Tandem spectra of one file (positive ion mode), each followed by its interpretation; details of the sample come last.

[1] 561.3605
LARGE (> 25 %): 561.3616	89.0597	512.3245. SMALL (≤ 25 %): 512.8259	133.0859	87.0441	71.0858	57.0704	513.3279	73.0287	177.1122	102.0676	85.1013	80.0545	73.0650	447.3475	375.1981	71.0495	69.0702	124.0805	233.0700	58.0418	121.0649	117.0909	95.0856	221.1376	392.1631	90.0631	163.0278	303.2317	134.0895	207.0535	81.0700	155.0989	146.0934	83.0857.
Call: Ion C27H54NaO10+, likely [M+Na]+ of C27H54O10; structure open. Another ion of the same compound would help confirm this. Confidence 0.86. Retention 6.3 min.
Fragment ions: 57.0704 C4H9+ | 69.0702 C5H9+ | 71.0495 C4H7O+ | 71.0858 C5H11+ | 73.0287 C3H5O2+ | 73.0650 C4H9O+ | 85.1013 C6H13+ | 87.0441 C4H7O2+ | 89.0597 C4H9O2+ | 95.0856 C7H11+ | 117.0909 C6H13O2+ | 121.0649 C8H9O+ | 221.1376 C10H21O5+ | 375.1981 C16H32NaO8+ | 561.3616 C27H54NaO10+ (precursor)

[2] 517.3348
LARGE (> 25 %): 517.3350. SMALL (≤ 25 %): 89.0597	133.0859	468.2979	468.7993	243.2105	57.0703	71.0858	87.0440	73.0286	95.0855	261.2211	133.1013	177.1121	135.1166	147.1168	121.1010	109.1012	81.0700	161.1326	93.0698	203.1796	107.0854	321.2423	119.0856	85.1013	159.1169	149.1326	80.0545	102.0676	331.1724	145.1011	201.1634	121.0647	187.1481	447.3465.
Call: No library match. No formula scored well. Fragments with one fitting formula: 161.1326 C12H17+, 159.1169 C12H15+, 149.1326 C11H17+, 147.1168 C11H15+, 145.1011 C11H13+, 135.1166 C10H15+, 121.1010 C9H13+, 121.0647 C8H9O+, 119.0856 C9H11+, 109.1012 C8H13+, 107.0854 C8H11+, 95.0855 C7H11+, 93.0698 C7H9+, 89.0597 C4H9O2+, 87.0440 C4H7O2+, 85.1013 C6H13+, 81.0700 C6H9+, 73.0286 C3H5O2+, 71.0858 C5H11+, 57.0703 C4H9+. Commonly read as 89.0597 (polyethylene glycol unit), though other structures fit. Retention 6.3 min.

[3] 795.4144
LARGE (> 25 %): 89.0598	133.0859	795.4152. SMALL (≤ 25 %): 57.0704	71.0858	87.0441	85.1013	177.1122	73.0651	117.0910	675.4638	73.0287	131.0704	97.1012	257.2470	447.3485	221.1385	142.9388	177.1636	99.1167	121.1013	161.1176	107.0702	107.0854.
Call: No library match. No formula scored well. Fragments with one fitting formula: 117.0910 C6H13O2+, 89.0598 C4H9O2+, 87.0441 C4H7O2+, 85.1013 C6H13+, 73.0651 C4H9O+, 71.0858 C5H11+, 57.0704 C4H9+. Commonly read as 89.0598 (polyethylene glycol unit), though other structures fit. Retention 6.3 min.

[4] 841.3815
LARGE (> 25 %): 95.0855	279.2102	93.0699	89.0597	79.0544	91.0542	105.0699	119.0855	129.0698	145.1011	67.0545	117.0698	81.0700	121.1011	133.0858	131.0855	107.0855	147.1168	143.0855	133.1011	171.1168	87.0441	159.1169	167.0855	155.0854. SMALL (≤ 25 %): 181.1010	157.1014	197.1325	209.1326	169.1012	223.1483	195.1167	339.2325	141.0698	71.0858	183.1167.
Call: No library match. No formula scored well. Fragments with one fitting formula: 171.1168 C13H15+, 169.1012 C13H13+, 159.1169 C12H15+, 157.1014 C12H13+, 155.0854 C12H11+, 147.1168 C11H15+, 145.1011 C11H13+, 143.0855 C11H11+, 141.0698 C11H9+, 131.0855 C10H11+, 129.0698 C10H9+, 121.1011 C9H13+, 119.0855 C9H11+, 117.0698 C9H9+, 107.0855 C8H11+, 105.0699 C8H9+, 95.0855 C7H11+, 93.0699 C7H9+, 91.0542 C7H7+, 89.0597 C4H9O2+, 87.0441 C4H7O2+, 81.0700 C6H9+, 79.0544 C6H7+, 71.0858 C5H11+, 67.0545 C5H7+. Commonly read as 91.0542 (benzyl or tropylium), 89.0597 (polyethylene glycol unit), though other structures fit. Retention 6.4 min.

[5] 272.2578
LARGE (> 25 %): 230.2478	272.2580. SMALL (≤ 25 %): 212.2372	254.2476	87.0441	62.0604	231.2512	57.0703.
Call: Tentatively N-dodecyl-N-(2-hydroxyethyl)acetamide, CCCCCCCCCCCCN(CCO)C(C)=O or a related isomer (C16H33NO2, [M+H]+). Likely class: Carboxylic acids and derivatives. Confidence 0.69. Retention 6.4 min.
Fragment ions: 62.0604 C2H8NO+ | 87.0441 C4H7O2+ | 212.2372 C14H30N+ loss of C2H4O2 | 230.2478 C14H32NO+ loss of C2H2O | 254.2476 C16H32NO+ loss of H2O | 272.2580 C16H34NO2+ (precursor)
Ranked candidates for C16H33NO2 [M+H]+: 69% N-dodecyl-N-(2-hydroxyethyl)acetamide, CCCCCCCCCCCCN(CCO)C(C)=O | 31% other

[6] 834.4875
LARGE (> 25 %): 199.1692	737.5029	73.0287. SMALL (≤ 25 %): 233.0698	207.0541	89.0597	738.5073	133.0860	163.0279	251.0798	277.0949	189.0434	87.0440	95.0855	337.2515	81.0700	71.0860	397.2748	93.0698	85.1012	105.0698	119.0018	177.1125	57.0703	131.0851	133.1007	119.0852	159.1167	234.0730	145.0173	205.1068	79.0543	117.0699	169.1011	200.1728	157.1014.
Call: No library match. No formula scored well. Fragments with one fitting formula: 95.0855 C7H11+, 89.0597 C4H9O2+, 87.0440 C4H7O2+, 73.0287 C3H5O2+. Commonly read as 89.0597 (polyethylene glycol unit), though other structures fit. Retention 6.3 min.

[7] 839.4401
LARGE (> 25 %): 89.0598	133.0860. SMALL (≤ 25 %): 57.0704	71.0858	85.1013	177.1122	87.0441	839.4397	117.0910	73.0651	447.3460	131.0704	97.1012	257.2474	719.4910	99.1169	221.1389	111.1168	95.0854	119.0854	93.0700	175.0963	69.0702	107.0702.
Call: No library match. No formula scored well. Fragments with one fitting formula: 117.0910 C6H13O2+, 89.0598 C4H9O2+, 87.0441 C4H7O2+, 85.1013 C6H13+, 73.0651 C4H9O+, 71.0858 C5H11+, 57.0704 C4H9+. Commonly read as 89.0598 (polyethylene glycol unit), though other structures fit. Retention 6.3 min.

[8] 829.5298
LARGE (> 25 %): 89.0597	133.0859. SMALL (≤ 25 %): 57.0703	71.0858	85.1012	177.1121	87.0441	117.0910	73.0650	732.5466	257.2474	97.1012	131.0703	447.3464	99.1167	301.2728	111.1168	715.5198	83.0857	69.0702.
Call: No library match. No formula scored well. Fragments with one fitting formula: 117.0910 C6H13O2+, 89.0597 C4H9O2+, 87.0441 C4H7O2+, 85.1012 C6H13+, 73.0650 C4H9O+, 71.0858 C5H11+, 57.0703 C4H9+. Commonly read as 89.0597 (polyethylene glycol unit), though other structures fit. Retention 6.3 min.

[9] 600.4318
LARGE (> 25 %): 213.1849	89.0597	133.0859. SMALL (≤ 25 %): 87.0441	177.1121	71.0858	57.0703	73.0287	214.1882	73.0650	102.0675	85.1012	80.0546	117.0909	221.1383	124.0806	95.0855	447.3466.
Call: Ion C29H62NO11+, likely [M+NH4]+ of C29H58O11; structure open. Likely class: Fatty Acyls. Confidence 0.88. Retention 6.3 min.
Fragment ions: 57.0703 C4H9+ | 71.0858 C5H11+ | 73.0287 C3H5O2+ | 73.0650 C4H9O+ | 85.1012 C6H13+ | 87.0441 C4H7O2+ | 89.0597 C4H9O2+ | 213.1849 C13H25O2+
Ranked candidates for C29H58O11 [M+NH4]+: 19% CCCCCCCCCCC(=O)OCCOCCOCCOCCOCCOCCOCCOCCOCCO (in silico) | 81% other

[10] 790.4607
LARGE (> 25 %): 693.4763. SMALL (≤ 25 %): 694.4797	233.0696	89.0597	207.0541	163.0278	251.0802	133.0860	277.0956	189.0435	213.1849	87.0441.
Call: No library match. No formula scored well. Fragments with one fitting formula: 89.0597 C4H9O2+. Retention 6.3 min.

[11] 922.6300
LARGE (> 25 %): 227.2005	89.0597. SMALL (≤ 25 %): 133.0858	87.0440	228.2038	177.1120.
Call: Tentatively CCCCCCCCCCCC(=O)OCCOCCOCCOCCOCCOCCOCCOCCOCCOCCOCCOCCOCCOCCOCCOCCO or a related isomer (C44H88O18, [M+NH4]+). Likely class: Fatty Acyls. Confidence 0.53. Retention 6.6 min.
Fragment ions: 87.0440 C4H7O2+ | 89.0597 C4H9O2+ | 227.2005 C14H27O2+
Ranked candidates for C44H88O18 [M+NH4]+: 53% CCCCCCCCCCCC(=O)OCCOCCOCCOCCOCCOCCOCCOCCOCCOCCOCCOCCOCCOCCOCCOCCO | 47% other

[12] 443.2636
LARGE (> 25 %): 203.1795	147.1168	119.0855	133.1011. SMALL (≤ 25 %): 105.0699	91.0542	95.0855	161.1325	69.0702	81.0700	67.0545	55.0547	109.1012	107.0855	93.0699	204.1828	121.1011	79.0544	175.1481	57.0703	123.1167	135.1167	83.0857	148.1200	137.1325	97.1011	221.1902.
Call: Ion C23H39O8+, likely [M+H]+ of C23H38O8; structure open. Confidence 0.78. Retention 6.5 min.
Fragment ions: 55.0547 C4H7+ | 67.0545 C5H7+ | 69.0702 C5H9+ | 79.0544 C6H7+ | 81.0700 C6H9+ | 91.0542 C7H7+ | 93.0699 C7H9+ | 95.0855 C7H11+ | 105.0699 C8H9+ | 107.0855 C8H11+ | 109.1012 C8H13+ | 119.0855 C9H11+ | 121.1011 C9H13+ | 147.1168 C11H15+ | 161.1325 C12H17+ | 175.1481 C13H19+ | 203.1795 C15H23+
Ranked candidates for C23H38O8 [M+H]+: 20% Cochliobolin E, CC(=O)OCC1C2C(COC3OC(CO)C(O)C(O)C3O)=C(C)C1(C)CCC2C(C)C | 80% other

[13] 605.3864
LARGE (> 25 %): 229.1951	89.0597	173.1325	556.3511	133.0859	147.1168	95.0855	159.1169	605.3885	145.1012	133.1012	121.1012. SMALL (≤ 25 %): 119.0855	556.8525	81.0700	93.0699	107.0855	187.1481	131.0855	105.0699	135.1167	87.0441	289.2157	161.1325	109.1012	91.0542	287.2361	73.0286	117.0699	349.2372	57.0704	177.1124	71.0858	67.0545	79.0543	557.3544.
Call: Ion C29H58NaO11+, likely [M+Na]+ of C29H58O11; structure open. Another ion of the same compound would help confirm this. Confidence 0.83. Retention 6.3 min.
Fragment ions: 57.0704 C4H9+ | 67.0545 C5H7+ | 71.0858 C5H11+ | 73.0286 C3H5O2+ | 79.0543 C6H7+ | 81.0700 C6H9+ | 87.0441 C4H7O2+ | 89.0597 C4H9O2+ | 91.0542 C7H7+ | 93.0699 C7H9+ | 95.0855 C7H11+ | 105.0699 C8H9+ | 107.0855 C8H11+ | 109.1012 C8H13+ | 117.0699 C9H9+ | 119.0855 C9H11+ | 121.1012 C9H13+ | 131.0855 C10H11+ | 135.1167 C10H15+ | 145.1012 C11H13+ | 147.1168 C11H15+ | 159.1169 C12H15+ | 161.1325 C12H17+ | 173.1325 C13H17+ | 187.1481 C14H19+ | 229.1951 C17H25+ | 287.2361 C20H31O+ | 289.2157 C19H29O2+ | 605.3885 C29H58NaO11+ (precursor)

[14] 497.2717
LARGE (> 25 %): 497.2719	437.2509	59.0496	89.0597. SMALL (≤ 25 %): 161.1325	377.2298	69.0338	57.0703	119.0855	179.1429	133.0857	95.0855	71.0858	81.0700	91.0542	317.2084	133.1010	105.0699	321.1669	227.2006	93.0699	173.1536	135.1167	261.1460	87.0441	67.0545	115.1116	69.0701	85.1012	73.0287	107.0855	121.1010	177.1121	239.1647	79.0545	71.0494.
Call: Ion C24H42NaO9+, likely [M+Na]+ of C24H42O9; structure open. Confidence 0.79. Retention 6.4 min.
Fragment ions: 57.0703 C4H9+ | 59.0496 C3H7O+ | 67.0545 C5H7+ | 69.0338 C4H5O+ | 69.0701 C5H9+ | 71.0494 C4H7O+ | 71.0858 C5H11+ | 73.0287 C3H5O2+ | 79.0545 C6H7+ | 81.0700 C6H9+ | 85.1012 C6H13+ | 87.0441 C4H7O2+ | 89.0597 C4H9O2+ | 91.0542 C7H7+ | 93.0699 C7H9+ | 95.0855 C7H11+ | 105.0699 C8H9+ | 107.0855 C8H11+ | 115.1116 C7H15O+ | 119.0855 C9H11+ | 121.1010 C9H13+ | 135.1167 C10H15+ | 161.1325 C12H17+ | 173.1536 C10H21O2+ | 179.1429 C12H19O+ | 227.2006 C14H27O2+ | 239.1647 C14H23O3+ | 261.1460 C14H22NaO3+ | 317.2084 C18H30NaO3+ | 321.1669 C16H26NaO5+ | 377.2298 C20H34NaO5+ | 437.2509 C22H38NaO7+ loss of C2H4O2 | 497.2719 C24H42NaO9+ (precursor)

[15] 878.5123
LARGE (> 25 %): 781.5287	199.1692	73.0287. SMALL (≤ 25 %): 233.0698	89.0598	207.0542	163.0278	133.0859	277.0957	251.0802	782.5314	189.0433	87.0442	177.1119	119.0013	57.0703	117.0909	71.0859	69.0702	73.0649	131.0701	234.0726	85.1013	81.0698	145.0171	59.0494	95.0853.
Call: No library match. No formula scored well. Fragments with one fitting formula: 89.0598 C4H9O2+, 87.0442 C4H7O2+, 73.0287 C3H5O2+. Commonly read as 89.0598 (polyethylene glycol unit), though other structures fit. Retention 6.3 min.

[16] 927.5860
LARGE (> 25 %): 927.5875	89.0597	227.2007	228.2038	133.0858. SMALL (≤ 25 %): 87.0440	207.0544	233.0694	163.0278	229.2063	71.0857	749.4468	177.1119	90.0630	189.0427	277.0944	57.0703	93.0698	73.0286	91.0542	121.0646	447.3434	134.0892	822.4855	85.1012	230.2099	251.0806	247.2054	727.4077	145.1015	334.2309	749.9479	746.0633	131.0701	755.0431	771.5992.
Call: Ion C44H88NaO18+, likely [M+Na]+ of C44H88O18; structure open. Another ion of the same compound would help confirm this. Confidence 0.81. Retention 6.6 min.
Fragment ions: 57.0703 C4H9+ | 71.0857 C5H11+ | 73.0286 C3H5O2+ | 85.1012 C6H13+ | 87.0440 C4H7O2+ | 89.0597 C4H9O2+ | 91.0542 C7H7+ | 93.0698 C7H9+ | 121.0646 C8H9O+ | 131.0701 C6H11O3+ | 145.1015 C11H13+ | 227.2007 C14H27O2+ | 247.2054 C17H27O+ | 727.4077 C32H64NaO16+ | 927.5875 C44H88NaO18+ (precursor)

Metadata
Instrument: Q Exactive
Study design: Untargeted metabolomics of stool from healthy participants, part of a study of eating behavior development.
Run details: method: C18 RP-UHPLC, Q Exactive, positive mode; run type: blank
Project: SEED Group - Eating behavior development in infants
